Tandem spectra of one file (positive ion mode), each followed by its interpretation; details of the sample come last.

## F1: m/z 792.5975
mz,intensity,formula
95.0852,4,C7H11+
121.1016,3,C9H13+
123.0605,3,
130.1589,56,C8H20N+
156.8810,3,
335.2585,10,C21H35O3+
482.3117,4,C26H44NO7+
602.7250,5,
715.5279,4,
792.5965,100,precursor
ID: Probably HexCer 38:2;O3, C44H83NO9, as [M+Na]+. This ion alone may not settle the call. Eluted at 18.0 min.

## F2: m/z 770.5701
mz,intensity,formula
93.0699,13,C7H9+
95.0854,32,C7H11+
109.1012,18,C8H13+
121.1012,18,C9H13+
133.1016,15,C10H13+
183.0420,18,C5H12O5P+
262.2538,100,
263.2365,14,C18H31O+
337.2744,16,C21H37O3+
599.5046,32,C39H67O4+ loss of C4H14NO4P
ID: Ion formula probably C43H81NO8P+. Eluted at 18.1 min.

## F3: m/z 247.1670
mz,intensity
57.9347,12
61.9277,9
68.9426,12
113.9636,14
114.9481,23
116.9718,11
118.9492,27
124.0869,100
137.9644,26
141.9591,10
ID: Possibly a dimer of the ion at 124.0869. Fragments with one fitting formula: 124.0869 C6H10N3+. Eluted at 18.5 min.

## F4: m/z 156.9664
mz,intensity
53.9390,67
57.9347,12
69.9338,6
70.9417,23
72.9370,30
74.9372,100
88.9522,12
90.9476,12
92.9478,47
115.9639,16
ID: Reads as inorganic or metal-containing ion. Eluted at 18.7 min.

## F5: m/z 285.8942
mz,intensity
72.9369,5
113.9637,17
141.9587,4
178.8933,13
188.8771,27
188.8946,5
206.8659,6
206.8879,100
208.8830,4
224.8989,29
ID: Reads as inorganic or metal-containing ion. Eluted at 18.8 min.

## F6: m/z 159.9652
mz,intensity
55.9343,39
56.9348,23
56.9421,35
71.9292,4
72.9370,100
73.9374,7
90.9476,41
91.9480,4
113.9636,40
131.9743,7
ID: Reads as inorganic or metal-containing ion. Eluted at 18.8 min.

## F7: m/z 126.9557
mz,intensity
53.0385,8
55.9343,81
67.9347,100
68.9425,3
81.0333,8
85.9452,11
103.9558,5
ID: No confident match or formula. Eluted at 19.0 min.

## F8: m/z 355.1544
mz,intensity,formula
135.0442,100,C8H7O2+
149.0599,91,C9H9O2+
165.0916,19,C10H13O2+ loss of C11H10O3
167.0706,44,C9H11O3+ loss of C12H12O2
171.0808,14,C12H11O+ loss of C9H12O4
173.0604,15,C11H9O2+ loss of C10H14O3
179.0706,17,C10H11O3+ loss of C11H12O2
201.0915,15,C13H13O2+ loss of C8H10O3
202.0995,16,C13H14O2+•
218.0945,18,C13H14O3+•
ID: Ion C21H23O5+, likely [M+H]+ of C21H22O5; structure open. Eluted at 19.1 min.

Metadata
Source: Piper
Acquired on: Orbitrap ID-X
Preparation in this study: Leaf tissue extracted with ethanol/water (75:25); LC-HRMS on Orbitrap ID-X, dd-MS2 acquisition, 1 uL injection.
Study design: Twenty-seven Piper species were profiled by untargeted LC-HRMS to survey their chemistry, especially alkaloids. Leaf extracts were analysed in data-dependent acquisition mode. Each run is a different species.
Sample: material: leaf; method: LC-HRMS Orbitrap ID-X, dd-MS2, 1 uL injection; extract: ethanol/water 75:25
Title: Piper Plants LC-HRMS Screening
Repository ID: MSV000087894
